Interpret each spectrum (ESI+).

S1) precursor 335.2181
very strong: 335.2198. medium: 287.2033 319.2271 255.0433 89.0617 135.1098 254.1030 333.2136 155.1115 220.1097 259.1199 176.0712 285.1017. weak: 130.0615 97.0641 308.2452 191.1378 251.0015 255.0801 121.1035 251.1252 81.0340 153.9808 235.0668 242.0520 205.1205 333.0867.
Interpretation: Tentative composition C18H32NaO4+. A better scan would help confirm this. RT 5.1 min.

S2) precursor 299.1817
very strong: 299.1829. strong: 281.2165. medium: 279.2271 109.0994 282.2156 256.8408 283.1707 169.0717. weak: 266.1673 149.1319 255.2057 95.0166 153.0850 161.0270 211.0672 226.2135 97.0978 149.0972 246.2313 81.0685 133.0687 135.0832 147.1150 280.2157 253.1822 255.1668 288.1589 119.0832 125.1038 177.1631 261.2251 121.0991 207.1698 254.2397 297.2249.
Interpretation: By mass alone: 169.0717 C6H9N4O2+, 149.1319 C11H17+. No confident formula. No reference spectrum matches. RT 5.1 min.

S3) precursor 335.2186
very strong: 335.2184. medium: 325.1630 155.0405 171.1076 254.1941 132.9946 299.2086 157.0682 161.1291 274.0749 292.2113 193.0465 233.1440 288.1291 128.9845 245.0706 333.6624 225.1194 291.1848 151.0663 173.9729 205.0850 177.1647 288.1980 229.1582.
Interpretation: Tentative composition C18H32NaO4+. A better scan would help confirm this. RT 5.1 min.

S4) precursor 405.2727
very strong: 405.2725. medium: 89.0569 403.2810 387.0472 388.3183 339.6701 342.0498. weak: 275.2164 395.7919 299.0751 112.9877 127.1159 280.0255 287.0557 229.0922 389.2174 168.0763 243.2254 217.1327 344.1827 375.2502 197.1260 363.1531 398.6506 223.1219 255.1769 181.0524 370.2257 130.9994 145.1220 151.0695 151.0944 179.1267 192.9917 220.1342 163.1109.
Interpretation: Tentative composition C21H38N2NaO4+. This ion alone may not settle the call. RT 5.1 min.

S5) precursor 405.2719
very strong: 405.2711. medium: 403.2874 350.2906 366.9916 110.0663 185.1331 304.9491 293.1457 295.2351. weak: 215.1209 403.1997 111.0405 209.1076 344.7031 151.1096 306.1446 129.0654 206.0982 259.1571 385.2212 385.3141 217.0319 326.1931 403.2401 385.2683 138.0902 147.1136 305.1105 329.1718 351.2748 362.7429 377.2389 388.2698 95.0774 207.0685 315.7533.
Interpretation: Tentative composition C21H38N2NaO4+. This ion alone may not settle the call. RT 5.1 min.

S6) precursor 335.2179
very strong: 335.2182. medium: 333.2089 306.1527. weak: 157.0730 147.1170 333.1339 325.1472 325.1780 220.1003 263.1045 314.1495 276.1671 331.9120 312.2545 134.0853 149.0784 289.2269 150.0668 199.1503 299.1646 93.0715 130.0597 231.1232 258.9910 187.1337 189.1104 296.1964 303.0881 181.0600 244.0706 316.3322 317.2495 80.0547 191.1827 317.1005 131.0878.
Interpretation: Tentative composition C18H32NaO4+. A better scan would help confirm this. RT 5.2 min.

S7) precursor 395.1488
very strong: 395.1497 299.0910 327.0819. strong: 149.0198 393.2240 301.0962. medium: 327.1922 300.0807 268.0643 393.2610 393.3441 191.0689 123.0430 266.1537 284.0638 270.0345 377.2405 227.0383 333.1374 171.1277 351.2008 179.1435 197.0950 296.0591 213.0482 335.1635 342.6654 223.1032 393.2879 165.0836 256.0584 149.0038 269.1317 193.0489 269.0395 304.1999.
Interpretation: Tentative composition C23H23O6+. RT 5.2 min.

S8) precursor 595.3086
very strong: 595.3078 [C30H44N4NaO7+ precursor]. strong: 593.3334. medium: 133.0864 593.2863 139.1106 [C9H15O+] 159.1194 592.3176 89.0583 408.2045 592.4276 335.2158 [C15H31N2O6+] 175.1304 485.7357 592.3559 484.2704 [C28H38NO6+] 175.0920 102.0634 436.2341 495.3376 565.3531 227.1275 [C12H19O4+] 531.3502 153.0970 141.0713 223.1562 [C13H21NO2+•] 327.2068 99.0427 188.0883 [C6H15NNaO4+] 433.2632 439.2597 459.2357 525.2197 337.2267 [C22H29N2O+] 486.2561 [C24H37N3NaO6+] 103.0241 189.1060.
Interpretation: Tentative composition C30H44N4NaO7+. This ion alone may not settle the call. RT 5.2 min.

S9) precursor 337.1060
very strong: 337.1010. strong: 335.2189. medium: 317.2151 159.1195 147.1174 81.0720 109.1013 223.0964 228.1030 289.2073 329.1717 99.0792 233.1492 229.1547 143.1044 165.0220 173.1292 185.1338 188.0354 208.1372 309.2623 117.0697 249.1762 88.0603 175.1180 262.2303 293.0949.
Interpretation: By mass alone: 117.0697 C9H9+, 109.1013 C8H13+. No confident formula. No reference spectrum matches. RT 5.2 min.

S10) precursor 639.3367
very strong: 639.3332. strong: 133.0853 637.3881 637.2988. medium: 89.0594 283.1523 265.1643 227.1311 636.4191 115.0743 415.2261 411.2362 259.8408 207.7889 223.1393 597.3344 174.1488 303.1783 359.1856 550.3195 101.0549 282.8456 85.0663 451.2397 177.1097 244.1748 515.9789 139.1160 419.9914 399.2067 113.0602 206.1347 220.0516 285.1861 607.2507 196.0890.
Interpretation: Tentative composition C31H52NaO12+. A better scan would help confirm this. RT 5.3 min.

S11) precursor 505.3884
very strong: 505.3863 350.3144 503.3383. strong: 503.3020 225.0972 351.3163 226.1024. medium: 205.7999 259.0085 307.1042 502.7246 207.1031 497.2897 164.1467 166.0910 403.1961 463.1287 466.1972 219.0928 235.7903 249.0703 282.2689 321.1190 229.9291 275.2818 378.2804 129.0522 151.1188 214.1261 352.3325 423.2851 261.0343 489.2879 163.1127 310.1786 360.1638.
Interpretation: Tentative composition C31H53O5+. A better scan would help confirm this. Some main peaks are unassigned, so the spectrum may be mixed. RT 5.3 min.

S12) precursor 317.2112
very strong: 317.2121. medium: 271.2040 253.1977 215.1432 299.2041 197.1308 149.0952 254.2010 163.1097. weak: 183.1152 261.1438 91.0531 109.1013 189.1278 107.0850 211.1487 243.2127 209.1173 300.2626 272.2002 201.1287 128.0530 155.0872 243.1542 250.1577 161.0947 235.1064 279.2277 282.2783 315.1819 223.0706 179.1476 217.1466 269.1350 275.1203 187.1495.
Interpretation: Composition C20H29O3+; not identified further. RT 5.3 min.

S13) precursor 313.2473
very strong: 131.0813 [C5H11N2O2+]. strong: 313.2484 [C17H33N2O3+ precursor] 114.0542 [C5H8NO2+]. medium: 132.0840 295.2189 109.1017 [C8H13+] 113.0706 [C5H9N2O+] 213.1534 167.1414 293.2228 189.1272 232.2248 237.2189. weak: 294.2117 305.1411 85.1013 177.1274 283.0274 141.0900 169.1091.
Interpretation: Tentative composition C17H33N2O3+. A better scan would help confirm this. RT 5.3 min.

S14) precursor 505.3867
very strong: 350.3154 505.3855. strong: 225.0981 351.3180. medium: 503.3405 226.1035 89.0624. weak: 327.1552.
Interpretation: Tentative composition C31H53O5+. A better scan would help confirm this. RT 5.3 min.

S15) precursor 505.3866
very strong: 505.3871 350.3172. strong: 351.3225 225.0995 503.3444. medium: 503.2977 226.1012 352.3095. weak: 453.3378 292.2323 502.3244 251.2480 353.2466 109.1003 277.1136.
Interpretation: Tentative composition C31H53O5+. A better scan would help confirm this. RT 5.4 min.

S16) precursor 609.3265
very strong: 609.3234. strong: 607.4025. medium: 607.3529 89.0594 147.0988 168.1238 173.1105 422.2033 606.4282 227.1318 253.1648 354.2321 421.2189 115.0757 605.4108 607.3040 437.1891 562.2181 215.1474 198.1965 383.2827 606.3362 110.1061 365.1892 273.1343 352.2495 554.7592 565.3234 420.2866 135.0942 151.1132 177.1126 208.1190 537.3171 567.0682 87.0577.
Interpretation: Tentative composition C30H50NaO11+. This ion alone may not settle the call. RT 5.4 min.
